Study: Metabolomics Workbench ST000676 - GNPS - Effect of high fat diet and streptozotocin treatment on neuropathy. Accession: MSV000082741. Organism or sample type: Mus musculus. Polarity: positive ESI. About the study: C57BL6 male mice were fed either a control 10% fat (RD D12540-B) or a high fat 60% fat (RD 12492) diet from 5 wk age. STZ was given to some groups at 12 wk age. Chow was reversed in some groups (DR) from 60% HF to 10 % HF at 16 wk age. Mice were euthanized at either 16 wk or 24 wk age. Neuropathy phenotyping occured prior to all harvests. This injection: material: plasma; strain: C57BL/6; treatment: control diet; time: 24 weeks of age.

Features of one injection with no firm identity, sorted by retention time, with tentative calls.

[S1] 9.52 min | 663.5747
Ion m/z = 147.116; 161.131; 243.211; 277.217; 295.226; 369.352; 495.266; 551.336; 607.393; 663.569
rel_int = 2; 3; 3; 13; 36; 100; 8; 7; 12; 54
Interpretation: C45H75O3+; most likely C45H74O3 as [M+H]+. No structure assigned. Likely class: Steroids and steroid derivatives.
Structure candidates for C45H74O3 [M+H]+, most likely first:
CCCCCc1oc(CCCCCCC(=O)OC2CCC3(C)C(=CCC4C3CCC3(C)C(C(C)CCCC(C)C)CCC43)C2)c(C)c1C (0.14)
other (0.86)
Annotated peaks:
277.217 C18H29O2+
295.226 C18H31O3+
369.352 C27H45+
663.569 precursor

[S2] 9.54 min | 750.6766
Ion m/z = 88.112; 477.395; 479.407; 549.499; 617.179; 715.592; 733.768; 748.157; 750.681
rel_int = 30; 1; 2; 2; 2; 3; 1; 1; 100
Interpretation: By mass alone: 88.112 C5H14N+. Tentative formulas, best first: C43H93NO6P+ (score 0.29, explains 63%).

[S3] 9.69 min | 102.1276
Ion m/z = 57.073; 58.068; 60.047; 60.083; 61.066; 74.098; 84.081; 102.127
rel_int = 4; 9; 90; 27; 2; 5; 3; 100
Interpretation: Ion formula probably C6H16N+. Some main peaks are unassigned, so the spectrum may be mixed.

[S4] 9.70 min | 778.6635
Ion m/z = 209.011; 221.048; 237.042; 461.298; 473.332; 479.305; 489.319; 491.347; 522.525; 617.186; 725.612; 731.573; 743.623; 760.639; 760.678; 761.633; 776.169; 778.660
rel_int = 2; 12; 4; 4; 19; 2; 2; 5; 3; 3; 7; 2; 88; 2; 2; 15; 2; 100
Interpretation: Neutral losses: NH3 to 761.633, H2O + NH3 to 743.623.

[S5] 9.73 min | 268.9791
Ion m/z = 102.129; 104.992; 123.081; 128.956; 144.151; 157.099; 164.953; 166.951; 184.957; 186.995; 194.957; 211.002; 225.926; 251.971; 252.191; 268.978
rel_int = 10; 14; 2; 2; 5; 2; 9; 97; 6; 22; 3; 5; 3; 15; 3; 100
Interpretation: Reads as inorganic or metal-containing ion.

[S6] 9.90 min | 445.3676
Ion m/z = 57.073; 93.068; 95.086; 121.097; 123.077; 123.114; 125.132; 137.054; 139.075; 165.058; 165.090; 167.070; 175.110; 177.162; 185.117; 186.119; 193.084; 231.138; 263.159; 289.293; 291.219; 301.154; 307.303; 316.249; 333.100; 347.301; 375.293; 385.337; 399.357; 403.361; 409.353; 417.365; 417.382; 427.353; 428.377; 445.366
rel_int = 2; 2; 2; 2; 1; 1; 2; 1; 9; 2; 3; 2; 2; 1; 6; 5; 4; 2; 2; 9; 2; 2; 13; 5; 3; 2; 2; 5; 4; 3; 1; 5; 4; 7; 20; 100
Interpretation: Reads as siloxane background ion. This scan alone may not settle the call.

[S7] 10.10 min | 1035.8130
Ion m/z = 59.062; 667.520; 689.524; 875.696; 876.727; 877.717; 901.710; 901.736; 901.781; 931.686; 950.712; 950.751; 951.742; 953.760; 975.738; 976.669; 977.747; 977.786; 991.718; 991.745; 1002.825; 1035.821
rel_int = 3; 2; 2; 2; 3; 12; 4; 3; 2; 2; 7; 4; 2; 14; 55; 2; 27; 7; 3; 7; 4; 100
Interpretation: Ion formula probably C67H107N2O6+. Another ion of the same compound would help confirm this.
Annotated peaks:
876.727 C60H94NO3+
901.710 C62H93O4+
950.712 C61H94N2O6+•
953.760 C63H101O6+ (loss of C4H6N2)
975.738 C65H99O6+ (loss of C2H8N2)
977.747 C64H99NO6+•
977.786 C65H103NO5+•
991.745 C64H99N2O6+ (loss of C3H8)
1035.821 precursor

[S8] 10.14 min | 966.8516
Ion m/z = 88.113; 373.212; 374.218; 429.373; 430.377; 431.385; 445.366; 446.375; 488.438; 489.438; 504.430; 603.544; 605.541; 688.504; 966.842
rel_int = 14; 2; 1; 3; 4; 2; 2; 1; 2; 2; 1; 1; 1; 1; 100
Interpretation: Ion formula probably C62H112NO6+. This scan alone may not settle the call.
Annotated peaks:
429.373 C29H49O2+
445.366 C29H49O3+
446.375 C29H50O3+•
488.438 C36H56+•
966.842 precursor

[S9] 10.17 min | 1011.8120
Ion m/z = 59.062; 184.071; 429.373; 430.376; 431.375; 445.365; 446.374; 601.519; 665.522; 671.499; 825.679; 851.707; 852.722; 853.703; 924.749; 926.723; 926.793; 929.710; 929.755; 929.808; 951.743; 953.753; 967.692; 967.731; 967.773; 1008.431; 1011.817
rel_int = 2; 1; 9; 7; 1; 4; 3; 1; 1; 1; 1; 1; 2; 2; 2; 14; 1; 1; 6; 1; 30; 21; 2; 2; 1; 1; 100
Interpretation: Ion formula probably C65H107N2O6+. Another ion of the same compound would help confirm this.
Annotated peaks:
429.373 C29H49O2+
825.679 C56H89O4+
852.722 C58H94NO3+
924.749 C61H98NO5+ (loss of C4H9NO)
926.723 C60H96NO6+ (loss of C5H11N)
929.755 C61H101O6+ (loss of C4H6N2)
951.743 C63H99O6+ (loss of C2H8N2)
953.753 C63H101O6+ (loss of C2H6N2)
1011.817 precursor

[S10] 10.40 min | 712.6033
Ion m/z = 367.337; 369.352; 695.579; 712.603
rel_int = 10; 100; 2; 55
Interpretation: Ion formula probably C49H78NO2+.
Annotated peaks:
367.337 C27H43+
369.352 C27H45+
712.603 precursor

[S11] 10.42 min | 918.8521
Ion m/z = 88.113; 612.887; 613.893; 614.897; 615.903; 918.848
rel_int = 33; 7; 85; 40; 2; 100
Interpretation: Ion formula probably C58H112NO6+. This scan alone may not settle the call.

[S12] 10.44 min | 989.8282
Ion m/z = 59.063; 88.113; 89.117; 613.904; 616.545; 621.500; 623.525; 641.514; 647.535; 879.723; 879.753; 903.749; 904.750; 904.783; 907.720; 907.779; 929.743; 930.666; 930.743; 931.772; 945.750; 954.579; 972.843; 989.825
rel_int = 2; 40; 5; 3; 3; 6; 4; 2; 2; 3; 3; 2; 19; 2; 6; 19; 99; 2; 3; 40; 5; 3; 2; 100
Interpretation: Ion formula probably C63H109N2O6+. Another ion of the same compound would help confirm this.
Annotated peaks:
88.113 C5H14N+
621.500 C40H65N2O3+
623.525 C38H71O6+
904.750 C62H98NO3+ (loss of CH11NO3)
929.743 C60H99NO6+•
931.772 C61H103O6+ (loss of C2H6N2)
989.825 precursor

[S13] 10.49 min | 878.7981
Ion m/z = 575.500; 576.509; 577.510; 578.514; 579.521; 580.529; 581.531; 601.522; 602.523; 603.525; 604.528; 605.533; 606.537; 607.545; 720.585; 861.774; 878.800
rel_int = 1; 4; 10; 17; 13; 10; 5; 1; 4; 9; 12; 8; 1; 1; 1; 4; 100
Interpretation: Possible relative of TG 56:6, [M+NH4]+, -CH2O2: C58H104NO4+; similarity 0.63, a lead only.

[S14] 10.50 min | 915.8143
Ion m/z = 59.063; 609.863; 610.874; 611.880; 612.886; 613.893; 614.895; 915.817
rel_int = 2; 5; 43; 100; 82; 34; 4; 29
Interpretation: Composition C57H107N2O6+; not identified further. Another ion of the same compound would help confirm this. Some main peaks are unassigned, so the spectrum may be mixed.

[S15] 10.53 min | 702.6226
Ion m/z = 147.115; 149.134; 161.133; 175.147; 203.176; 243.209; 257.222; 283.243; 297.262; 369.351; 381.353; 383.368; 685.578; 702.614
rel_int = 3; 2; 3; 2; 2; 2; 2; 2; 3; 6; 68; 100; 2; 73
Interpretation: Tentatively SE 28:1/20:5, CCC=CCC=CCC=CCC=CCC=CCCCC(=O)OC1CCC2(C)C(=CCC3C2CCC2(C)C(C(C)CCC(C)C(C)C)CCC32)C1 or a related isomer (C48H76O2, [M+NH4]+).
Structure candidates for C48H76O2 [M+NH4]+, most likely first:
SE 28:1/20:5, CCC=CCC=CCC=CCC=CCC=CCCCC(=O)OC1CCC2(C)C(=CCC3C2CCC2(C)C(C(C)CCC(C)C(C)C)CCC32)C1 (0.56)
other (0.44)
Annotated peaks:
369.351 C27H45+
381.353 C28H45+
383.368 C28H47+
702.614 precursor

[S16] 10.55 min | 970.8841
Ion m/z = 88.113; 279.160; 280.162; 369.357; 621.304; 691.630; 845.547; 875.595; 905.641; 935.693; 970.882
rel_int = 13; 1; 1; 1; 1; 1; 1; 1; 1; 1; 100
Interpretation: Ion formula probably C62H116NO6+. This scan alone may not settle the call.
Annotated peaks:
279.160 C16H23O4+
970.882 precursor
